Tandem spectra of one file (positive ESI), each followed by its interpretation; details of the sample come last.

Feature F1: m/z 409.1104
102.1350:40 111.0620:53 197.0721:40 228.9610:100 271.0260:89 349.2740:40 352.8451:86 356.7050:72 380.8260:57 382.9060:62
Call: Formula: undetermined. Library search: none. Eluted at 3322 s.

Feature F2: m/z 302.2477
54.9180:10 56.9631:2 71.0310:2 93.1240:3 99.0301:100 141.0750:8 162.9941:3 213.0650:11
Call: Ion formula probably C20H32NO+. Some main peaks are unassigned, so the spectrum may be mixed. Eluted at 3323 s.

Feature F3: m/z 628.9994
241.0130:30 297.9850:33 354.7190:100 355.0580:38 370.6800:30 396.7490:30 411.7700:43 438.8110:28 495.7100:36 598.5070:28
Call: Reads as inorganic or metal-containing ion. Eluted at 3326 s.

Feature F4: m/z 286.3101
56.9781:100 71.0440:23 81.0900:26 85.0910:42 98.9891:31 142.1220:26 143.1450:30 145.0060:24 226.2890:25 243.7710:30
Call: Precursor loses C2H4O2 to 226.2890. Formula: undetermined. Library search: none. Eluted at 3328 s.

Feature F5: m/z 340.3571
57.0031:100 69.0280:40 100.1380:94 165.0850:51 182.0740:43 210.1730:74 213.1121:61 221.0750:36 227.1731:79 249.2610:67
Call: Formula: undetermined. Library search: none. Eluted at 3328 s.

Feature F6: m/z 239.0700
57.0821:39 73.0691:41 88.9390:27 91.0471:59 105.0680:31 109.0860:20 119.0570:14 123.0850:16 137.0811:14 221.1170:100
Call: Formula: undetermined. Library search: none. Eluted at 3329 s.

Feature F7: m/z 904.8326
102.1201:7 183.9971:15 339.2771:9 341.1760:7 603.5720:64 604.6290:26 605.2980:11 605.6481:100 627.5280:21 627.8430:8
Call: Ion formula probably C57H110NO6+. Eluted at 3329 s.

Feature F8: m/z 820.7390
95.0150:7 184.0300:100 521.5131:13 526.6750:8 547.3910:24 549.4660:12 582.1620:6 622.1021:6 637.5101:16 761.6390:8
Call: Ion formula probably C51H98NO6+. Eluted at 3329 s.

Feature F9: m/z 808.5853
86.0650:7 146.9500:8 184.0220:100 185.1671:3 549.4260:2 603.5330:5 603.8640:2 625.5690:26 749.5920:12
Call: Likely the lipid PC 36:2 (C44H84NO8P, [M+Na]+). This ion alone may not settle the call. Eluted at 3331 s.
Peak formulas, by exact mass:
- m/z 184.0220 C5H7NNaO5+
- m/z 603.5330 C39H71O4+

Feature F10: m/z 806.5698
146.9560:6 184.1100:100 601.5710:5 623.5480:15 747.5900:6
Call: Ion formula probably C46H81NO8P+. Eluted at 3332 s.
Peak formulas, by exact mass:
- m/z 184.1100 C6H19NO3P+
- m/z 601.5710 C44H73+

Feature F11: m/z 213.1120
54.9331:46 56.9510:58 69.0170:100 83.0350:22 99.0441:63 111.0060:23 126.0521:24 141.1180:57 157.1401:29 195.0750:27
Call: Ion formula probably C11H17O4+. Some main peaks are unassigned, so the spectrum may be mixed. Eluted at 3332 s.

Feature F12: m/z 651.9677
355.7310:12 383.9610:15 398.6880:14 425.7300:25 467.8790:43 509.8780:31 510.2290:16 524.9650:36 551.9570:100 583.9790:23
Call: Reads as inorganic or metal-containing ion. Eluted at 3333 s.

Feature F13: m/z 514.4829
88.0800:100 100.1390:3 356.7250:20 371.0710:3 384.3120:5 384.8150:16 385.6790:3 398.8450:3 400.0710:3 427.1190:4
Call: Ion formula probably C31H64NO4+. A better scan would help confirm this. Some main peaks are unassigned, so the spectrum may be mixed. Eluted at 3333 s.

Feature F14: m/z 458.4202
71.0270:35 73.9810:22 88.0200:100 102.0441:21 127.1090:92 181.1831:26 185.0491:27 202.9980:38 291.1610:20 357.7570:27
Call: Ion formula probably C27H56NO4+. Some main peaks are unassigned, so the spectrum may be mixed. Eluted at 3333 s.

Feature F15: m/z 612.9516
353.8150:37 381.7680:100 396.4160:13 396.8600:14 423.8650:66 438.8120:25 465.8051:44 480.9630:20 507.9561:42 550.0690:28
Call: Reads as inorganic or metal-containing ion. Eluted at 3336 s.

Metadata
Source: Homo sapiens
MS platform: Orbitrap Eclipse
Preparation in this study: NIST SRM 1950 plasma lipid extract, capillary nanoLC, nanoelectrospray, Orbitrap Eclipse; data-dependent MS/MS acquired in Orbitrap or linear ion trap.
Sample: material: plasma (NIST SRM 1950 reference material); method: MS/MS in quadrupole linear ion trap
Study: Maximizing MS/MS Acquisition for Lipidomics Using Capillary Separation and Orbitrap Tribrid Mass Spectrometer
